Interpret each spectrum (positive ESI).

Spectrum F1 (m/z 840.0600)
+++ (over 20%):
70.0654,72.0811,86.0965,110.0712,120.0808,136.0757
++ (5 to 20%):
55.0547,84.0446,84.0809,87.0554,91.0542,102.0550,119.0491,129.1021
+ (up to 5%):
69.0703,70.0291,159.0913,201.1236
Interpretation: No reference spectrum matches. No confident formula. Low-mass fragments fit 136.0757 C8H10NO+, 129.1021 C6H13N2O+, 120.0808 C8H10N+, 110.0712 C5H8N3+, 102.0550 C4H8NO2+, 91.0542 C7H7+, 87.0554 C3H7N2O+, 86.0965 C5H12N+, 84.0809 C5H10N+, 84.0446 C4H6NO+, 72.0811 C4H10N+, 70.0654 C4H8N+, 55.0547 C4H7+. RT = 265 s

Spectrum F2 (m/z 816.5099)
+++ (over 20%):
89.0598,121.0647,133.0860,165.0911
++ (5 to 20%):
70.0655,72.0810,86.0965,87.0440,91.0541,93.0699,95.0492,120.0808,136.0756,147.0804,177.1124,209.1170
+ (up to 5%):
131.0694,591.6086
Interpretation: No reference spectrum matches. No confident formula. Low-mass fragments fit 136.0756 C8H10NO+, 133.0860 C6H13O3+, 121.0647 C8H9O+, 120.0808 C8H10N+, 95.0492 C6H7O+, 93.0699 C7H9+, 91.0541 C7H7+, 89.0598 C4H9O2+, 87.0440 C4H7O2+, 86.0965 C5H12N+, 72.0810 C4H10N+, 70.0655 C4H8N+. RT = 266 s

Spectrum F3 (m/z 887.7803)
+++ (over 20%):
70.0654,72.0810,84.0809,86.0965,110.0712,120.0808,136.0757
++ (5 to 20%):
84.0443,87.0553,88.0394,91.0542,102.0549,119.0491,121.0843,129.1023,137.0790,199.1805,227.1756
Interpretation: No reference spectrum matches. No confident formula. Low-mass fragments fit 136.0757 C8H10NO+, 129.1023 C6H13N2O+, 120.0808 C8H10N+, 110.0712 C5H8N3+, 102.0549 C4H8NO2+, 91.0542 C7H7+, 88.0394 C3H6NO2+, 87.0553 C3H7N2O+, 86.0965 C5H12N+, 84.0809 C5H10N+, 84.0443 C4H6NO+, 72.0810 C4H10N+, 70.0654 C4H8N+. RT = 266 s

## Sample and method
Organism or sample type: Homo sapiens
Acquired on: Q Exactive
Run details: time: 16:00 h; material: saliva; extract: 80% methanol
Title: SEED - Saliva Dataset
Keywords: saliva, human, SEED
